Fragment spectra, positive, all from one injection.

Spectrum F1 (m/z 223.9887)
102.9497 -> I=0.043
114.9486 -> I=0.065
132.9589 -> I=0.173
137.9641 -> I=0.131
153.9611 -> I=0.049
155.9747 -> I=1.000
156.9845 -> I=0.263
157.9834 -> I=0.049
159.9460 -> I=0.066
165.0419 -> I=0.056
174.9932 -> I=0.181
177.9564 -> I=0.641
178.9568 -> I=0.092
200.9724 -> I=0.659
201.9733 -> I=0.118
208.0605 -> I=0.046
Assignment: Likely inorganic or metal-containing ion. Eluted at 0.2 min.

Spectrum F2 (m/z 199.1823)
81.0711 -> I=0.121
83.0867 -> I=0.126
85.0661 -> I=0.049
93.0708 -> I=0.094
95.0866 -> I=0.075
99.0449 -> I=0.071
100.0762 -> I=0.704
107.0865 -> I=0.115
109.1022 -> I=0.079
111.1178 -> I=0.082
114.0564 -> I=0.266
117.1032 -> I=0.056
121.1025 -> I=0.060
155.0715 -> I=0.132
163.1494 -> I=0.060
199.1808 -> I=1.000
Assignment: Tentative composition C11H23N2O+. Eluted at 0.2 min.

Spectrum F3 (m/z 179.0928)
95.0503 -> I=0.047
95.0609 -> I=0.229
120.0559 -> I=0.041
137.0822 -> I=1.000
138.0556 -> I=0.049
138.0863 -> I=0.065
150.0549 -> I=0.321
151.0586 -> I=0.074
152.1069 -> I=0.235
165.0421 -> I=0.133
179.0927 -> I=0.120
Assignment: Tentative composition C8H11N4O+. Eluted at 0.2 min.

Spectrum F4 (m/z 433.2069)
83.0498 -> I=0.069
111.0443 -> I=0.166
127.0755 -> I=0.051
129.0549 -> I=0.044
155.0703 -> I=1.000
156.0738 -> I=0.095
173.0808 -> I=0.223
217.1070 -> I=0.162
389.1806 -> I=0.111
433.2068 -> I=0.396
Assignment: [M+H]+ of C20H32O10; best candidate, uncertain: 1,4,7,14,17,20-hexaoxacyclohexacosane-8,13,21,26-tetrone, O=C1CCCCC(=O)OCCOCCOC(=O)CCCCC(=O)OCCOCCO1. Class: Carboxylic acids and derivatives. Eluted at 0.2 min.
Candidates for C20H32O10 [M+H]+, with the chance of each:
1,4,7,14,17,20-hexaoxacyclohexacosane-8,13,21,26-tetrone, O=C1CCCCC(=O)OCCOCCOC(=O)CCCCC(=O)OCCOCCO1, p=67%
other, p=33%

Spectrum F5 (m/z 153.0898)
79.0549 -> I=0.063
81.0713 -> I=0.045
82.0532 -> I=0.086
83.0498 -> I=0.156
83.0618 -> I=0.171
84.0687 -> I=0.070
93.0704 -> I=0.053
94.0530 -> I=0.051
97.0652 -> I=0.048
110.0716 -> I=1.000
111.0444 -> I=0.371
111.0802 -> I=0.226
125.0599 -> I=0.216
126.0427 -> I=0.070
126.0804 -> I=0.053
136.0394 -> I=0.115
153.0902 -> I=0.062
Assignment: Peaks explained: 125.0599 C7H9O2+, 111.0802 C7H11O+, 111.0444 C6H7O2+. Tentative composition C9H13O2+. Eluted at 0.2 min.

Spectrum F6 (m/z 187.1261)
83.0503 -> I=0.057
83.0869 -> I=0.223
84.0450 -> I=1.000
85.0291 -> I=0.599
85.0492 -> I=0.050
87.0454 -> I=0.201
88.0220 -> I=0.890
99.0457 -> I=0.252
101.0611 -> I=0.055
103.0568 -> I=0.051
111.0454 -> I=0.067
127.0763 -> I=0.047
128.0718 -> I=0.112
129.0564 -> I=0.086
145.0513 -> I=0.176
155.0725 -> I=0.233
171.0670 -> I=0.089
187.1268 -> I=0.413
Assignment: Tentative composition C9H19N2S+. The call may need more than this one scan. Some main peaks are unassigned, so the spectrum may be mixed. Eluted at 0.3 min.

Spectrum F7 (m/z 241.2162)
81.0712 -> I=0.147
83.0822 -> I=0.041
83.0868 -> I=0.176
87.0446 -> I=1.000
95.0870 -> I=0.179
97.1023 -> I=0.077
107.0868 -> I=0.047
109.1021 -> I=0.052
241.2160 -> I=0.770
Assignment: C15H29O2+; most likely C15H28O2 as [M+H]+. No structure assigned. Eluted at 0.5 min.

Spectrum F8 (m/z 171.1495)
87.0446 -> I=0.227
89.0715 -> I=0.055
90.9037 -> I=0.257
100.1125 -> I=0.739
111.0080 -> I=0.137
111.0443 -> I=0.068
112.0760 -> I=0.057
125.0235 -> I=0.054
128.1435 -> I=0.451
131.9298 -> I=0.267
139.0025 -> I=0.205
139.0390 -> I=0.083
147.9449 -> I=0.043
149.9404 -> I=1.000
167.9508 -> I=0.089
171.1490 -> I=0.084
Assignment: C9H19N2O+; most likely C9H18N2O as [M+H]+. No structure assigned. Some main peaks are unassigned, so the spectrum may be mixed. Eluted at 0.5 min.

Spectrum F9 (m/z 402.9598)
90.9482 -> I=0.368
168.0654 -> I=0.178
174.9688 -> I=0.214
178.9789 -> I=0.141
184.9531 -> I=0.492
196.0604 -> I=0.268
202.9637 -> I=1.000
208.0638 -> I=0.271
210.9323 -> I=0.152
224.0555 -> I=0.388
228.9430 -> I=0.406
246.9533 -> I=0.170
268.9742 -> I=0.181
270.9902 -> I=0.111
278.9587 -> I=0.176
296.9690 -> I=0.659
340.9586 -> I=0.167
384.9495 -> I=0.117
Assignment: Likely inorganic or metal-containing ion. Eluted at 0.6 min.

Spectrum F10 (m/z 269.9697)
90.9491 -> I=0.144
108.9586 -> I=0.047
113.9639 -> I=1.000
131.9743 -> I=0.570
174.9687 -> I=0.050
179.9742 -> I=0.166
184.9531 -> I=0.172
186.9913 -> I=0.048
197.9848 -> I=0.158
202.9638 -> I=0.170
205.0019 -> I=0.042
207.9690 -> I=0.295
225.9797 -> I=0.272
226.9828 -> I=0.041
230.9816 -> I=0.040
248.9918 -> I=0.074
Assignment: Likely inorganic or metal-containing ion. Eluted at 0.6 min.

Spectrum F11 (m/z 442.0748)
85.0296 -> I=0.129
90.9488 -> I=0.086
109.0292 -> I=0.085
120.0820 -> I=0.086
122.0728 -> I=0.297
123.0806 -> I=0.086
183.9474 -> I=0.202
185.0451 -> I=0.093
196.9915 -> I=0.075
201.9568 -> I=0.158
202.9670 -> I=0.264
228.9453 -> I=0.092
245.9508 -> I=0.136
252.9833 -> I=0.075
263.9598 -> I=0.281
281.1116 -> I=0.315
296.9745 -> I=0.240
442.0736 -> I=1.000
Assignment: Tentatively COc1ccc2c(c1OC)OC(OC1OC(CO)C(O)C(O)C1O)C(=O)N2O or a related isomer (C16H21NO11, [M+K]+). Class: Organooxygen compounds. This ion alone may not settle the call. Eluted at 0.6 min.

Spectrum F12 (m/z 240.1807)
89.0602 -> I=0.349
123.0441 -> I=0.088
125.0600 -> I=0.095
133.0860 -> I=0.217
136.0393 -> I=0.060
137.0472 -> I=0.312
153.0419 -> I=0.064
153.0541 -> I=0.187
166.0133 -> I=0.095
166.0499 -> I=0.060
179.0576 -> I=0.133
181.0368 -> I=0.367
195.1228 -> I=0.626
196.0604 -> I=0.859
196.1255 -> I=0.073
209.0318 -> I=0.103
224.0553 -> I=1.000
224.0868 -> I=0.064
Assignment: Main product ions: 195.1228 C8H19O5+, 125.0600 C7H9O2+, 89.0602 C4H9O2+. C10H26NO5+; most likely C10H22O5 as [M+NH4]+. No structure assigned. Some main peaks are unassigned, so the spectrum may be mixed. Eluted at 0.6 min.

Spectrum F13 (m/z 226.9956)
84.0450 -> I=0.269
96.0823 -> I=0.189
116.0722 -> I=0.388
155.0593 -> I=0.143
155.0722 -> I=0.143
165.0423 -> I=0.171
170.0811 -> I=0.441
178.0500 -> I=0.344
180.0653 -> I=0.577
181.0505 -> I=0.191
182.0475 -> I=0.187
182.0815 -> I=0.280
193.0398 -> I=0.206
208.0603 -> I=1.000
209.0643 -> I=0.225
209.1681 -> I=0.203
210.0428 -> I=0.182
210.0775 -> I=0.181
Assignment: Tentative composition C7H8KO6+. This ion alone may not settle the call. Some main peaks are unassigned, so the spectrum may be mixed. Eluted at 0.6 min.

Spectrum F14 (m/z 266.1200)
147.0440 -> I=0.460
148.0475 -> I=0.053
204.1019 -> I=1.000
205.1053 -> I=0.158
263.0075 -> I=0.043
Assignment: C14H20NO2S+; most likely C14H20NO2S as [M]+. No structure assigned. Eluted at 0.6 min.
Candidates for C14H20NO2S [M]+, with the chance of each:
C[S+](C)CCCNC(=O)C=Cc1ccc(O)cc1 (in silico), p=24%
other, p=76%

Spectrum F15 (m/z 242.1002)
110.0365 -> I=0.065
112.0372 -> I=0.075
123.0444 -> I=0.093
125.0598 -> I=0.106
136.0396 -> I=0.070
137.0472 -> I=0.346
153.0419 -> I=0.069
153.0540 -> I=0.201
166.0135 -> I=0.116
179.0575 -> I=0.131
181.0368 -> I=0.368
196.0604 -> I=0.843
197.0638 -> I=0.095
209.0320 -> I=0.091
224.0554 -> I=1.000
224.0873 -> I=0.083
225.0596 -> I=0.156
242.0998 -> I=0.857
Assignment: Tentative composition C9H17NNaO5+. Some main peaks are unassigned, so the spectrum may be mixed. Eluted at 0.7 min.

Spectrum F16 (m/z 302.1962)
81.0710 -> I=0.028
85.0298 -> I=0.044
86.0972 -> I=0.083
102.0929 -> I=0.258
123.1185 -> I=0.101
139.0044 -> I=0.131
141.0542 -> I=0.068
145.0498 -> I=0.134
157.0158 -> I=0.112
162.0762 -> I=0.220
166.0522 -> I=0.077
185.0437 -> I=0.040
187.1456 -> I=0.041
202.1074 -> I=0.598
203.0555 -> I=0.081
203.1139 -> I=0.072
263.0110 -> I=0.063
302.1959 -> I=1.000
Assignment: Tentative composition C15H28NO5+. Eluted at 0.7 min.
Candidates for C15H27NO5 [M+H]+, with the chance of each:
CC1(C)CC(O)CC(C)(C)N1CCOC(=O)CCC(=O)O, p=10%
CC1(C)CC(O)CC(C)(C)N1C(CCCC(=O)O)C(=O)O (in silico), p=4%
other, p=86%

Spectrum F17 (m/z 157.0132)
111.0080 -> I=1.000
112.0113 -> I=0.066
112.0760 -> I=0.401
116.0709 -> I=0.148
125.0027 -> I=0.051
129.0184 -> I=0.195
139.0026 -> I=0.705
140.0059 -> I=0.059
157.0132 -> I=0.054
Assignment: Ion formula C6H5O5+; adduct and structure open. This scan alone may not settle the call. Eluted at 0.7 min.
Candidates, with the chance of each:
Citric acid, O=C(O)CC(O)(CC(=O)O)C(=O)O as [M+H-2H2O]+, p=30%
2-(2,5-dioxofuran-3-yl)acetic acid, O=C(O)CC1=CC(=O)OC1=O as [M+H]+, p=15%
2,6-dioxo-3H-pyran-5-carboxylic acid, O=C1CC=C(C(=O)O)C(=O)O1 as [M+H]+, p=8%
O=C1C=C(C(=O)O)CC(=O)O1 as [M+H]+, p=7%
2-(3-hydroxy-5-oxofuran-2-ylidene)acetic acid, O=C(O)C=C1OC(=O)C=C1O as [M+H]+, p=3%
other, p=37%

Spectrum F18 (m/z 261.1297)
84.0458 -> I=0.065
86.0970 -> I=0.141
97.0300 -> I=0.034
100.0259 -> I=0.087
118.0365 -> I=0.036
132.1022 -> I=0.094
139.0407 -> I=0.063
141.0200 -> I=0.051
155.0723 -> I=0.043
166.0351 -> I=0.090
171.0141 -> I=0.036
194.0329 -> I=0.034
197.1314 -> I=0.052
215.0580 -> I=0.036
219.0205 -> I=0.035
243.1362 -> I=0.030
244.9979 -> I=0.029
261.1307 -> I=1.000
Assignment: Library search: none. Formula: undetermined. Eluted at 0.7 min.

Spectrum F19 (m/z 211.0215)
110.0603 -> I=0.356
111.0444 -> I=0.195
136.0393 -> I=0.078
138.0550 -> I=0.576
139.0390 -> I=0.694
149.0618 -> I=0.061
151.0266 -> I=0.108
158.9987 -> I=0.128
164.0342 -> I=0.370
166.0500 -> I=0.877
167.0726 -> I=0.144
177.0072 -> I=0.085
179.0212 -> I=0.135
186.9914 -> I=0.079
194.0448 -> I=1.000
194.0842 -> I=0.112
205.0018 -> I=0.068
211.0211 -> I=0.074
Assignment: Ion formula C7H8NaO6+; adduct and structure open. This ion alone may not settle the call. Some main peaks are unassigned, so the spectrum may be mixed. Eluted at 0.7 min.

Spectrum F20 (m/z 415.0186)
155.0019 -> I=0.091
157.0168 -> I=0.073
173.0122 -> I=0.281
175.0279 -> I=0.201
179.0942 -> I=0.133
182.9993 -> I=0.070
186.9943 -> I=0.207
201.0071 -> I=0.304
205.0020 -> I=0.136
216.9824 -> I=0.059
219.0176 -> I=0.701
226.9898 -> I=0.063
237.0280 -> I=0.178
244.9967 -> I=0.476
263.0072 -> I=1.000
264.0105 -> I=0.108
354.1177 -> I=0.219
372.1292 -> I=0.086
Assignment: Likely metal adduct ion. Eluted at 0.7 min.

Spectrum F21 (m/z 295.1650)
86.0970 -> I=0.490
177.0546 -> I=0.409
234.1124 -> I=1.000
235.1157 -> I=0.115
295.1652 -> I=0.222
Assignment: Tentative composition C15H23N2O4+. Eluted at 0.8 min.

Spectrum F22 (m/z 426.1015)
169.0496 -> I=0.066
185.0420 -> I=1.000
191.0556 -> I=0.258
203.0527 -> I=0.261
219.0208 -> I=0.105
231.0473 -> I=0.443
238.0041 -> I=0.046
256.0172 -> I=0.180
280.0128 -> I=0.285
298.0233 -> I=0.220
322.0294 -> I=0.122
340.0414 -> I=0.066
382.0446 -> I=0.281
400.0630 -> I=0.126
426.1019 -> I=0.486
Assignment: C16H21NNaO11+; most likely C16H21NO11 as [M+Na]+. No structure assigned. Class: Organooxygen compounds. This scan alone may not settle the call. Eluted at 0.9 min.
Candidates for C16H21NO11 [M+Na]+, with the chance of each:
COc1ccc2c(c1OC)OC(OC1OC(CO)C(O)C(O)C1O)C(=O)N2O, p=38%
COc1ccc2c(c1)OC(O)(C1(O)C(O)OC(CO)C(O)C1O)C(=O)N2OC, p=4%
COc1cc2c(cc1OC)N(O)C(=O)C(OC1OC(CO)C(O)C(O)C1O)O2 (in silico), p=3%
COc1c(CO)ccc2c1OC(OC1OC(CO)C(O)C(O)C1O)C(=O)N2O, p=3%
other, p=52%

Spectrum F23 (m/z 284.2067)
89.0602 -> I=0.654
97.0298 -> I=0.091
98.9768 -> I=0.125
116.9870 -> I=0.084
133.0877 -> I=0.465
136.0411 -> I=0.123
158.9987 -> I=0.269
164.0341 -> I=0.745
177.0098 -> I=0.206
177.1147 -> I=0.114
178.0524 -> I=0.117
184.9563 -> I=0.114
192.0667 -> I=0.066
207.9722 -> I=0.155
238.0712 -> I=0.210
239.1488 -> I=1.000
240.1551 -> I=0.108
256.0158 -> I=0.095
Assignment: Ion formula C12H30NO6+; adduct and structure open. This scan alone may not settle the call. Eluted at 0.9 min.

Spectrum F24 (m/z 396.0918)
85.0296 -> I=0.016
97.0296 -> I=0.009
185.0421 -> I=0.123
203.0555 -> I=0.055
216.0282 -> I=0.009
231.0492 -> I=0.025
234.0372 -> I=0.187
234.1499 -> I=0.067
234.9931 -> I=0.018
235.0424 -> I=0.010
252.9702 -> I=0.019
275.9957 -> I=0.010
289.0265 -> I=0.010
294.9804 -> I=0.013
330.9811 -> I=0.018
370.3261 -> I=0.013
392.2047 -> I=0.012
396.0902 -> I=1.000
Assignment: Fragment formulas: 234.0372 C9H9NNaO5+, 185.0421 C6H10NaO5+. Likely DIMBOA + O-Hex, COc1ccc2c(c1)OC(OC1OC(CO)C(O)C(O)C1O)C(=O)N2O or a close isomer (C15H19NO10, [M+Na]+). Eluted at 1.0 min.
Candidates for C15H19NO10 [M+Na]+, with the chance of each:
DIMBOA + O-Hex, COc1ccc2c(c1)OC(OC1OC(CO)C(O)C(O)C1O)C(=O)N2O, p=83%
other, p=17%

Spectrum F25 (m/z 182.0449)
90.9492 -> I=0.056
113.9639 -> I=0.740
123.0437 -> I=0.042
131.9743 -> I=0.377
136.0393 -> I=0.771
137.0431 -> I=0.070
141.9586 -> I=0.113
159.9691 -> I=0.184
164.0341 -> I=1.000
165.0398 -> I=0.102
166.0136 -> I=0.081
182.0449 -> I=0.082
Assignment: [M+H]+ of C8H7NO4, probably DIBOA, O=C1C(O)Oc2ccccc2N1O. Eluted at 1.0 min.
Candidates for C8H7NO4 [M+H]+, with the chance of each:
DIBOA, O=C1C(O)Oc2ccccc2N1O, p=74%
O=C1Nc2ccc(O)cc2OC1O, p=4%
other, p=22%

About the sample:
Organism or sample type: Zea mays
Instrument: Q-Exactive
Run details: method: Q-Exactive LC-MS/MS; health: infected
Dataset: 3D-Maize I
Repository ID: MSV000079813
